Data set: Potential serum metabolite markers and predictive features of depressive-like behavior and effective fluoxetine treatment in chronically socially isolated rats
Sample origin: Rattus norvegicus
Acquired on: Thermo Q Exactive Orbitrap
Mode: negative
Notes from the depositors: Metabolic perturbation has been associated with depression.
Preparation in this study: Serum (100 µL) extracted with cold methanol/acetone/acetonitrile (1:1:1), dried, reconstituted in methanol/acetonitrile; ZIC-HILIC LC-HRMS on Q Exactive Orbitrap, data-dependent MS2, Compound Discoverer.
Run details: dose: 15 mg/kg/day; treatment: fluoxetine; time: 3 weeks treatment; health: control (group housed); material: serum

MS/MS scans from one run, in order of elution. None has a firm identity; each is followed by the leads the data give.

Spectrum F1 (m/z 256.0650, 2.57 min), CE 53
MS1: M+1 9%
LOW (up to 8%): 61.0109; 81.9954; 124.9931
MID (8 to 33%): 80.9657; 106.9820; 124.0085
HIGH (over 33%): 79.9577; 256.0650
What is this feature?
Probably not a sample metabolite as such: calcium adduct ion, CaC13H14NO2-. (p = 0.59)

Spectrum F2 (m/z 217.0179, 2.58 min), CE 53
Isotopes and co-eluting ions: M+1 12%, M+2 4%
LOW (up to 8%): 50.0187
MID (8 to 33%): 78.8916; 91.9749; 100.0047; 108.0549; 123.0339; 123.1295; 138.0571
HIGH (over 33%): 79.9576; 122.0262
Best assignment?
Tentative composition C8H9O5S-. This scan alone may not settle the call. Much of the strong signal is not assigned to this ion.

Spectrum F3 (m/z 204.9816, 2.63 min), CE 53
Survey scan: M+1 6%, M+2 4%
LOW (up to 8%): 103.8966
MID (8 to 33%): 68.9983 [C3HO2-]; 80.9655 [HO3S-]; 87.0379; 91.9722; 91.9776; 97.0305 [C5H5O2-]; 204.9820 [precursor]
HIGH (over 33%): 79.9577; 125.0255 [C6H5O3-]
Best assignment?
Tentative composition C6H5O6S-. (p = 0.80).
Ranked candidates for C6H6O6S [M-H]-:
  3-Hydroxy-2-methyl-4-pyrone sulfate, Cc1occc(=O)c1OS(=O)(=O)O, p=0.30
  not listed, p=0.70

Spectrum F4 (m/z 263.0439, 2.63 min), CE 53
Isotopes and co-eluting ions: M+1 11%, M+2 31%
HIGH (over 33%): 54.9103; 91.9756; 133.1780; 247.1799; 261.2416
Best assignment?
Tentative composition C9H12ClN2O5-. Another ion of the same compound would help confirm this. Much of the strong signal is not assigned to this ion.

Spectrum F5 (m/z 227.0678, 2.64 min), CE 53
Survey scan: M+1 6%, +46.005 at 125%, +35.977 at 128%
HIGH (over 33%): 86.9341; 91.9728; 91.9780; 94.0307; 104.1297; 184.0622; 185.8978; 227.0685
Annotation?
Ion C9H11N2O5-, likely [M-H]- of C9H12N2O5; structure open. Much of the strong signal is not assigned to this ion.

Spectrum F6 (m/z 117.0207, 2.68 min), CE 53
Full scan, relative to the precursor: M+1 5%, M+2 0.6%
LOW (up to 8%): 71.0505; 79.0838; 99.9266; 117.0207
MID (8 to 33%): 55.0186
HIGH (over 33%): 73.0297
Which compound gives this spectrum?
No formula scored well. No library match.

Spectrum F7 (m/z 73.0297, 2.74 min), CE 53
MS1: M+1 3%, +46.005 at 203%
LOW (up to 8%): 51.0327; 58.3978; 66.5454
MID (8 to 33%): 55.0187 [C3H3O-]
HIGH (over 33%): 73.0297 [precursor]
Which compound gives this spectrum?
Tentative composition C3H5O2-. This scan alone may not settle the call. (p = 0.72).
Ranked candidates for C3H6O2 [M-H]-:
  propionate, CCC(=O)O, p=0.13
  Hydroxyacetone, CC(=O)CO, p=0.05
  not listed, p=0.82

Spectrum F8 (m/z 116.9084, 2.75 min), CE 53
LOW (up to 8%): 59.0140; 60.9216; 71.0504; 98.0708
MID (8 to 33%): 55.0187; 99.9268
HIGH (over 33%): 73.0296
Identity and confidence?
No formula scored well. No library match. The spectrum may be mixed.
